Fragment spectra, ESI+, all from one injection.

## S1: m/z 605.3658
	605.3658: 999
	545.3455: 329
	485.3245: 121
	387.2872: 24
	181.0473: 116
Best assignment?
Ion C32H54NaO9+, likely [M+Na]+ of C32H54O9; structure open. Estimated probability 0.87. It comes off at 8.2 min.
Assigned peaks: 605.3658 C32H54NaO9+ (precursor) | 545.3455 C30H50NaO7+ loss of C2H4O2 | 485.3245 C28H46NaO5+ loss of C4H8O4 | 387.2872 C23H40NaO3+ | 181.0473 C7H10NaO4+

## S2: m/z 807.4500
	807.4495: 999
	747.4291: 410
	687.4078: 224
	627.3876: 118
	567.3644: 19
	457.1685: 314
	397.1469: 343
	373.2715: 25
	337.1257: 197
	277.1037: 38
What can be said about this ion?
Best ion formula, uncertain: C41H68NaO14+. It comes off at 8.2 min.

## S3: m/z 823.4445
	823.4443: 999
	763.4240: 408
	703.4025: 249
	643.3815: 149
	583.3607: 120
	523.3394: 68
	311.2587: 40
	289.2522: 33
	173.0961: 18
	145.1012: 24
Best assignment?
Mass differences fit C2H4O2 to 763.4240, C6H12O6 to 643.3815. Fragments with one fitting formula: 145.1012 C11H13+. No formula scored well. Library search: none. It comes off at 8.3 min.

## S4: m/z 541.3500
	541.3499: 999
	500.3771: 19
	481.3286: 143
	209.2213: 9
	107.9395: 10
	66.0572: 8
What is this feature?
Best ion formula, uncertain: C31H50NaO6+. It comes off at 8.3 min.

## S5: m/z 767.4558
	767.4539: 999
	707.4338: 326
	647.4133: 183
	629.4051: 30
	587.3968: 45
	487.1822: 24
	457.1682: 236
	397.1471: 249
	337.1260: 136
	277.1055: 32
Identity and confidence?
Ion C39H68NaO13+, likely [M+Na]+ of C39H68O13; structure open. It comes off at 8.3 min.

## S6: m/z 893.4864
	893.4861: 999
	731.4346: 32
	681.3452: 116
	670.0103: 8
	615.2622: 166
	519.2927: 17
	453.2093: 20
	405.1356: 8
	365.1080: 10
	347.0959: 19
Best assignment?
Best ion formula, uncertain: C45H74NaO16+. This scan alone may not settle the call. It comes off at 8.4 min.

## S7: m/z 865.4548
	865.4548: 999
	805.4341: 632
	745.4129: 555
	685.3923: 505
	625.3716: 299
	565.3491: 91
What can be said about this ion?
Mass differences fit C2H4O2 to 805.4341, C6H12O6 to 685.3923. No formula scored well. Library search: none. It comes off at 8.4 min.

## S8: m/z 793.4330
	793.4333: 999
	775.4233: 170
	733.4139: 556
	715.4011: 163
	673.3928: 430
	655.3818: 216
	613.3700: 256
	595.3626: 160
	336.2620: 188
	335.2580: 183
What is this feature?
Best ion formula, uncertain: C40H66NaO14+. This ion alone may not settle the call. Estimated probability 0.66. It comes off at 8.4 min.
Assigned peaks: 793.4333 C40H66NaO14+ (precursor) | 733.4139 C38H62NaO12+ loss of C2H4O2 | 673.3928 C36H58NaO10+ loss of C4H8O4 | 655.3818 C36H56NaO9+ loss of C4H10O5 | 595.3626 C34H52NaO7+ loss of C6H14O7

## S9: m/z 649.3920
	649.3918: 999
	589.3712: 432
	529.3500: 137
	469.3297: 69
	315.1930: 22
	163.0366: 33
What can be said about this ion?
Mass differences fit C2H4O2 to 589.3712, C6H12O6 to 469.3297. No formula scored well. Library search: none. It comes off at 8.4 min.

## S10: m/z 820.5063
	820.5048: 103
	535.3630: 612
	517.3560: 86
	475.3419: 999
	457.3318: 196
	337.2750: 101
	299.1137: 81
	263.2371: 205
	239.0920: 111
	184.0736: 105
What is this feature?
Best ion formula, uncertain: C41H74NO15+. This ion alone may not settle the call. Estimated probability 0.76. It comes off at 8.4 min.
Assigned peaks: 820.5048 C41H74NO15+ (precursor) | 475.3419 C29H47O5+ | 337.2750 C21H37O3+ | 299.1137 C14H19O7+ | 263.2371 C18H31O+ | 239.0920 C12H15O5+ | 184.0736 C9H12O4+•

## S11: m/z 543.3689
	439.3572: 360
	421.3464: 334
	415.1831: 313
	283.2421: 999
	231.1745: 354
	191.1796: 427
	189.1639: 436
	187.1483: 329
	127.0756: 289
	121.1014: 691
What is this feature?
Best ion formula, uncertain: C33H51O6+. This ion alone may not settle the call. Estimated probability 0.88. It comes off at 8.4 min.
Assigned peaks: 439.3572 C30H47O2+ loss of C3H4O4 | 283.2421 C21H31+ | 231.1745 C16H23O+ | 191.1796 C14H23+ | 189.1639 C14H21+ | 187.1483 C14H19+ | 127.0756 C7H11O2+ | 121.1014 C9H13+

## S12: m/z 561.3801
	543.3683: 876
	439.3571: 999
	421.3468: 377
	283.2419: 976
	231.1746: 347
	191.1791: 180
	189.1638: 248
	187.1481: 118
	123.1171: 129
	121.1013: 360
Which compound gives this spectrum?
Ion C33H53O7+, likely [M+H]+ of C33H52O7; structure open. Estimated probability 0.86. It comes off at 8.5 min.
Assigned peaks: 543.3683 C33H51O6+ loss of H2O | 421.3468 C30H45O+ loss of C3H8O6 | 231.1746 C16H23O+ | 191.1791 C14H23+ | 189.1638 C14H21+ | 187.1481 C14H19+ | 123.1171 C9H15+ | 121.1013 C9H13+

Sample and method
Source: Betula papyrifera
Instrument: Orbitrap Fusion
Setting: botanical garden, adult live plants
Material: leaf
Study: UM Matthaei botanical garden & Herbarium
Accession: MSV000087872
